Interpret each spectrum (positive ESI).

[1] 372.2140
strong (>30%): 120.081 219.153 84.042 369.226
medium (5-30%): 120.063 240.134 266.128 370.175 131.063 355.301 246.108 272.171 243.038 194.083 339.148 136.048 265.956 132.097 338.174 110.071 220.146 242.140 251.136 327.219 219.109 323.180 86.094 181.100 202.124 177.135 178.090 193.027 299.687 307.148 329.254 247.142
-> Fragments with one fitting formula: 120.081 C8H10N+. Observed at 2.3 min.

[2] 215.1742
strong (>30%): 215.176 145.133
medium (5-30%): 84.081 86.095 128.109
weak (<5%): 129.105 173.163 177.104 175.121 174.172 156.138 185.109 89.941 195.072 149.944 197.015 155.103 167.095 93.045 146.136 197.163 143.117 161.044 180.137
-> Best ion formula, uncertain: C11H23N2O2+. Class: Carboxylic acids and derivatives. This scan alone may not settle the call. Observed at 2.3 min.
Annotated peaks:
- 84.081 = C5H10N+
- 86.095 = C5H12N+
- 93.045 = C5H5N2+
- 145.133 = C7H17N2O+ (C4H6O lost)
- 156.138 = C9H18NO+ (C2H5NO lost)
- 197.163 = C11H21N2O+ (H2O lost)
- 215.176 = C11H23N2O2+ (precursor)

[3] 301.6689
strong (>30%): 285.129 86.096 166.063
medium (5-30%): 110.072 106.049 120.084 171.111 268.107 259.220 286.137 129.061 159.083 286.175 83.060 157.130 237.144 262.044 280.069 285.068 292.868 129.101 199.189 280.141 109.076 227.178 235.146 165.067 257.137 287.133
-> Fragments with one fitting formula: 86.096 C5H12N+, 83.060 C4H7N2+. Observed at 2.4 min.

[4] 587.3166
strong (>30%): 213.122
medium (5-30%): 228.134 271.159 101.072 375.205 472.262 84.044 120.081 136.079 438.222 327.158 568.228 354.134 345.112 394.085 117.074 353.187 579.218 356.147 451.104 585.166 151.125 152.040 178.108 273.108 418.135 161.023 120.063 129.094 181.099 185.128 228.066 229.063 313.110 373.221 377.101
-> Fragments with one fitting formula: 120.081 C8H10N+, 101.072 C4H9N2O+, 84.044 C4H6NO+. Observed at 2.4 min.

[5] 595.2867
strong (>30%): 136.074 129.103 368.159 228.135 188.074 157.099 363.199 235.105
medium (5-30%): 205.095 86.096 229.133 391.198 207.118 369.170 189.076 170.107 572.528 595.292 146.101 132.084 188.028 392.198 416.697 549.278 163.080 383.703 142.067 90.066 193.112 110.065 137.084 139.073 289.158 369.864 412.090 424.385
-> C30H39N6O7+; most likely C30H38N6O7 as [M+H]+. No structure assigned. Class: Polypeptides. Observed at 2.6 min.
Annotated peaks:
- 86.096 = C5H12N+
- 136.074 = C6H8N4+•
- 229.133 = C14H17N2O+
- 289.158 = C21H21O+
- 368.159 = C20H22N3O4+
- 549.278 = C29H37N6O5+ (CH2O2 lost)
- 595.292 = C30H39N6O7+ (precursor)

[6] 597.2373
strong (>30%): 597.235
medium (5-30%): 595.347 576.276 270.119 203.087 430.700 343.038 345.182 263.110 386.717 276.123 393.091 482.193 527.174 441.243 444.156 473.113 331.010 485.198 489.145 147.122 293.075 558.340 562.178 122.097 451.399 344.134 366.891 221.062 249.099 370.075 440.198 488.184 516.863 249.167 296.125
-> The ion is C33H35FN2NaO6+. Class: Pyrroles. This ion alone may not settle the call. Observed at 3.3 min.
Annotated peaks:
- 122.097 = C5H13FNO+
- 263.110 = C18H14FN+•
- 370.075 = C22H11FN2O3+•
- 597.235 = C33H35FN2NaO6+ (precursor)

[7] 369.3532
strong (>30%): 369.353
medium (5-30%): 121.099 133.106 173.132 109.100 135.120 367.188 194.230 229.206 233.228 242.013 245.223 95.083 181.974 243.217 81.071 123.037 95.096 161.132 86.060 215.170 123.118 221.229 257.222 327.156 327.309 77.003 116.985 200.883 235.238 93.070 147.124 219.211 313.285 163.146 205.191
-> Fragments with one fitting formula: 173.132 C13H17+, 161.132 C12H17+, 147.124 C5H15N4O+, 109.100 C8H13+, 93.070 C7H9+, 86.060 C4H8NO+. Observed at 6.2 min.

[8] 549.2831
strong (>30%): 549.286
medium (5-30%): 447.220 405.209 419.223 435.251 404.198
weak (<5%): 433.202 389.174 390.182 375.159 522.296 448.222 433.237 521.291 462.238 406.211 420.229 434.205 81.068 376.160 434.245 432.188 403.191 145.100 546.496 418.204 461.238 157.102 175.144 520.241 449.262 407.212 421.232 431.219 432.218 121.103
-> Fragments with one fitting formula: 145.100 C11H13+. Observed at 7.8 min.

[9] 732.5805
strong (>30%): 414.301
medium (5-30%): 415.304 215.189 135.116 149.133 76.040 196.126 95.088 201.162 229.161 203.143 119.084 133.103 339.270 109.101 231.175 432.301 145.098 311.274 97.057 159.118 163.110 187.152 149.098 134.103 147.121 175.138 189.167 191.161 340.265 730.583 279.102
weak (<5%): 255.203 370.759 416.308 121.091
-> Best ion formula, uncertain: C44H78NO7+. This scan alone may not settle the call. Observed at 7.9 min.
Annotated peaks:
- 109.101 = C8H13+
- 135.116 = C10H15+
- 149.133 = C11H17+
- 201.162 = C15H21+
- 203.143 = C14H19O+
- 279.102 = C18H15O3+
- 311.274 = C23H35+
- 414.301 = C26H40NO3+

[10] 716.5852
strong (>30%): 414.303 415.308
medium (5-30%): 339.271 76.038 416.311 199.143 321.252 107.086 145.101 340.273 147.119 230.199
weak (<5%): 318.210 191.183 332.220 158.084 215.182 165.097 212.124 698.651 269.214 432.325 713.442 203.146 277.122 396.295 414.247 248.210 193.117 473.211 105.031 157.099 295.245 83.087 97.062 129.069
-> The ion is C44H78NO6+. This scan alone may not settle the call. Observed at 9.8 min.

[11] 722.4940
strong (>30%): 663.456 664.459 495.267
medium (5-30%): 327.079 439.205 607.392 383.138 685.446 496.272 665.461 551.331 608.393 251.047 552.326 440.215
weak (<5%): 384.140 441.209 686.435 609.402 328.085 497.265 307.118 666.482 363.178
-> Best ion formula, uncertain: C44H69NO5P+. Observed at 9.9 min.

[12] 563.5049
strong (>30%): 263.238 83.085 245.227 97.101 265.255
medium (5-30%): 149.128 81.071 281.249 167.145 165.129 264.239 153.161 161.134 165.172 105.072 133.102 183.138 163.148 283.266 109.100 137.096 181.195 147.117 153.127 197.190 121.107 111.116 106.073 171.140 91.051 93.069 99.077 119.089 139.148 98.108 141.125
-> Best ion formula, uncertain: C36H67O4+. Observed at 9.9 min.

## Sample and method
Species: Homo sapiens
Instrument: maXis
Sample: extract: methanol-water (1:1); method: reverse phase C18, ESI positive, maXis II; clinical group: healthy; material: feces
Data set: twin study
Tags: fecal, NAFLD, twins
Accession: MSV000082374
